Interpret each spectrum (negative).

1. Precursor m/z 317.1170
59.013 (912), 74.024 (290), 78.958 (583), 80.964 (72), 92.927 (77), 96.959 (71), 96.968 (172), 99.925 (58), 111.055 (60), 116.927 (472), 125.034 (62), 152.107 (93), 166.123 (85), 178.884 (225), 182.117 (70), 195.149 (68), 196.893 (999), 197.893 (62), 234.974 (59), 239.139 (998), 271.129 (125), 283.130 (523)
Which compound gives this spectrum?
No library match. No confident formula. By mass alone: 166.123 C10H16NO-, 111.055 C5H7N2O-, 74.024 C2H4NO2-, 59.013 C2H3O2-.

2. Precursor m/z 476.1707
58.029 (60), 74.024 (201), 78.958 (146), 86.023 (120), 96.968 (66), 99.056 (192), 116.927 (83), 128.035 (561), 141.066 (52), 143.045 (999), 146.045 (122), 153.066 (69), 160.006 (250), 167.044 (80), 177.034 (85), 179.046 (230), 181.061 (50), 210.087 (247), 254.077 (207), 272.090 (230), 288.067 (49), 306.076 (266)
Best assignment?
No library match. No confident formula. By mass alone: 153.066 C7H9N2O2-, 143.045 C5H7N2O3-, 141.066 C6H9N2O2-, 128.035 C5H6NO3-, 99.056 C4H7N2O-, 86.023 C3H4NO2-, 74.024 C2H4NO2-.

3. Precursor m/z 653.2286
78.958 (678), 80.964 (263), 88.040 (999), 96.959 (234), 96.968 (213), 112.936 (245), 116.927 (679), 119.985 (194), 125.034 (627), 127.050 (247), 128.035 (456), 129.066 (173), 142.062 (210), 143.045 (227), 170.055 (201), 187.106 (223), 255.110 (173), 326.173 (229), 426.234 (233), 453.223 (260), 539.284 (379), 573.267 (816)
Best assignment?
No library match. No confident formula. Losses from the precursor: SO3 to 573.267. By mass alone: 170.055 C6H8N3O3-, 143.045 C5H7N2O3-, 129.066 C5H9N2O2-, 128.035 C5H6NO3-, 127.050 C5H7N2O2-, 88.040 C3H6NO2-.

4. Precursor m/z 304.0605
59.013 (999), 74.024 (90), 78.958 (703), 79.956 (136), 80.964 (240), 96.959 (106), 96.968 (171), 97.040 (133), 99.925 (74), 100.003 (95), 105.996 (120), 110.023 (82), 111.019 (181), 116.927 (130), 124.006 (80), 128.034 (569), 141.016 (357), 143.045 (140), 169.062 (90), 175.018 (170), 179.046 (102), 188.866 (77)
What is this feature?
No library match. No confident formula. Losses from the precursor: C5H7NO3 to 175.018. By mass alone: 143.045 C5H7N2O3-, 128.034 C5H6NO3-, 111.019 C4H3N2O2-, 110.023 C5H4NO2-, 100.003 C3H2NO3-, 97.040 C4H5N2O-, 74.024 C2H4NO2-.

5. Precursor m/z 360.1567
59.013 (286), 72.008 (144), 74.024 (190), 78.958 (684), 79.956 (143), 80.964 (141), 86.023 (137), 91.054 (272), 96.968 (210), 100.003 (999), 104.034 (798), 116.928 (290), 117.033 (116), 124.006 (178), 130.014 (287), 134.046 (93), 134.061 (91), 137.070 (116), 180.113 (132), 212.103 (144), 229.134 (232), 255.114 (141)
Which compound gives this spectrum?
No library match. No confident formula. By mass alone: 104.034 C3H6NO3-, 100.003 C3H2NO3-, 86.023 C3H4NO2-, 74.024 C2H4NO2-, 59.013 C2H3O2-.

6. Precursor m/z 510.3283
78.958 (178), 87.007 (30), 87.055 (61, C3H7N2O-), 96.960 (41), 96.968 (70), 114.055 (999, C5H8NO2-), 115.059 (53), 116.927 (114), 128.035 (63, C5H6NO3-), 130.085 (119), 140.071 (41, C7H10NO2-), 143.045 (60, C5H7N2O3-), 152.995 (56), 186.123 (764, C8H16N3O2-), 187.125 (32), 225.161 (59), 227.137 (39), 296.236 (57, C21H30N-), 328.059 (36), 395.303 (37), 466.334 (50), 510.333 (132)
What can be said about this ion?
Ion formula probably C25H44N5O6-. Estimated probability 0.58.

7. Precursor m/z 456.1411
59.013 (147, C2H3O2-), 74.024 (125, C2H4NO2-), 78.958 (999), 96.968 (251), 116.927 (212), 128.035 (598, C5H6NO3-), 134.046 (136, C4H8NO4-), 143.045 (441, C5H7N2O3-), 150.016 (429, C5H5NNaO3-), 167.044 (465, C7H7N2O3-), 179.046 (154), 181.058 (740, C6H10N2NaO3-), 207.038 (229), 221.053 (334, C8H10N2NaO4-), 229.134 (148, C9H22N2NaOS-), 230.136 (258, C9H21NNaO4-), 238.079 (703, C8H13N3NaO4-), 250.080 (410), 294.069 (422, C10H13N3NaO6- (loss of C7H14O2S)), 328.059 (874), 330.097 (167, C12H21NNaO6S- (loss of C5H6N2O2)), 456.137 (133, precursor)
Best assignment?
Likely formula C17H29N3O8S ([M+Na-2H]-, ion C17H27N3NaO8S-). This ion alone may not settle the call. Estimated probability 0.79.

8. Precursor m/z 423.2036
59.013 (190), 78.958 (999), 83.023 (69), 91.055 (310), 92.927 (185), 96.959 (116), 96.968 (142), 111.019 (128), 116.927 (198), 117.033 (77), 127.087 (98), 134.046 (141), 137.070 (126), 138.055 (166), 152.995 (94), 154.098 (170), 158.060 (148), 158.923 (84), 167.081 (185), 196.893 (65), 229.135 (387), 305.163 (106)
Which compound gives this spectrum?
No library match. No confident formula. By mass alone: 154.098 C7H12N3O-, 138.055 C7H8NO2-, 127.087 C6H11N2O-, 111.019 C4H3N2O2-, 91.055 C7H7-, 59.013 C2H3O2-.

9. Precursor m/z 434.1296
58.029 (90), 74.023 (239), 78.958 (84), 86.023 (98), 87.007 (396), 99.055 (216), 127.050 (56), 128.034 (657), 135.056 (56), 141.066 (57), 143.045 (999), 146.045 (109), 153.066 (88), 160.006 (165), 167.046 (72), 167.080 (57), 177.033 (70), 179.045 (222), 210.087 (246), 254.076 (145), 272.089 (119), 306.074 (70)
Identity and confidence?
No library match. No confident formula. By mass alone: 153.066 C7H9N2O2-, 146.045 C5H8NO4-, 143.045 C5H7N2O3-, 141.066 C6H9N2O2-, 128.034 C5H6NO3-, 127.050 C5H7N2O2-, 99.055 C4H7N2O-, 86.023 C3H4NO2-, 58.029 C2H4NO-.

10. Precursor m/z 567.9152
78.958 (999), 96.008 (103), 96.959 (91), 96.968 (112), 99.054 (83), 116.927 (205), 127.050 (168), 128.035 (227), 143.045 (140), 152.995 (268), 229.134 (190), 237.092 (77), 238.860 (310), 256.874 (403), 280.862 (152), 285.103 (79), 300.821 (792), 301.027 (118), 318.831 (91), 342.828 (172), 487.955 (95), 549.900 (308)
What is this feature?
Likely inorganic or metal-containing ion. Estimated probability 0.80.

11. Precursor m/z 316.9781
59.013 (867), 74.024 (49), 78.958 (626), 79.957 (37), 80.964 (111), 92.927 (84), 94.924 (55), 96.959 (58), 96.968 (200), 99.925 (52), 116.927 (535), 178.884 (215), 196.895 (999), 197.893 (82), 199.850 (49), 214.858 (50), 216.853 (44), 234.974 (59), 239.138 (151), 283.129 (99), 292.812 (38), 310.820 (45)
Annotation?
Likely inorganic or metal-containing ion. Estimated probability 0.80.

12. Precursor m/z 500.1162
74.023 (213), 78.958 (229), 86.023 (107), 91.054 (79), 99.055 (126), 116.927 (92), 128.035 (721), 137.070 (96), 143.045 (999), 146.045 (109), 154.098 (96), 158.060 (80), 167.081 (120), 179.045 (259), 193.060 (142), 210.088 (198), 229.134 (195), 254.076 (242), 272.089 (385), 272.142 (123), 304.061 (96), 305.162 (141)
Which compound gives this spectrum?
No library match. No confident formula. By mass alone: 154.098 C7H12N3O-, 146.045 C5H8NO4-, 143.045 C5H7N2O3-, 128.035 C5H6NO3-, 99.055 C4H7N2O-, 86.023 C3H4NO2-, 74.023 C2H4NO2-.

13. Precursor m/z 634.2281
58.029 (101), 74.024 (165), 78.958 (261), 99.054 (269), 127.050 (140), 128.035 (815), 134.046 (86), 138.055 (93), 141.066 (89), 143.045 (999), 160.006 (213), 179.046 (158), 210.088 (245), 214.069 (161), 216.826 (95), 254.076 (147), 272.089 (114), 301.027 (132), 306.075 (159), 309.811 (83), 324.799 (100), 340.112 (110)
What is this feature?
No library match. No confident formula. By mass alone: 143.045 C5H7N2O3-, 141.066 C6H9N2O2-, 138.055 C7H8NO2-, 128.035 C5H6NO3-, 127.050 C5H7N2O2-, 74.024 C2H4NO2-, 58.029 C2H4NO-.

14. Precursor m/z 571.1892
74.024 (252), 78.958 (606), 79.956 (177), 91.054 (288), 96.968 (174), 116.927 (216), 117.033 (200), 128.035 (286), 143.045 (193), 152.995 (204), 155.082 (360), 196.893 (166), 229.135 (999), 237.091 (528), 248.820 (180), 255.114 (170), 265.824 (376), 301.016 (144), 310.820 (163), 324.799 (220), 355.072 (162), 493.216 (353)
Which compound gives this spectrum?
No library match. No confident formula. By mass alone: 155.082 C7H11N2O2-, 143.045 C5H7N2O3-, 128.035 C5H6NO3-, 91.054 C7H7-, 74.024 C2H4NO2-.

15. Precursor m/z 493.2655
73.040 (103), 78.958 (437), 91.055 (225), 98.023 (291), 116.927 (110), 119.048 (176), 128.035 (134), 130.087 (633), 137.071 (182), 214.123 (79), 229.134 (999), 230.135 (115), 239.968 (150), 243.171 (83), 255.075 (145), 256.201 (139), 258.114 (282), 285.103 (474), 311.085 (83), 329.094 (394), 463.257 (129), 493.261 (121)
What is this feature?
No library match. No confident formula. By mass alone: 137.071 C7H9N2O-, 130.087 C6H12NO2-, 128.035 C5H6NO3-, 91.055 C7H7-, 73.040 C2H5N2O-.

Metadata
Study organism: Rattus norvegicus
Acquired on: Thermo Q Exactive HF-X Orbitrap
Method: negative ion mode, reversed phase HSS T3
Sample: chromatography: Reversed phase; ACQUITY UPLC HSS T3 (100 x 2.1mm,1.8um); material: Rat H9C2 cell line
Title: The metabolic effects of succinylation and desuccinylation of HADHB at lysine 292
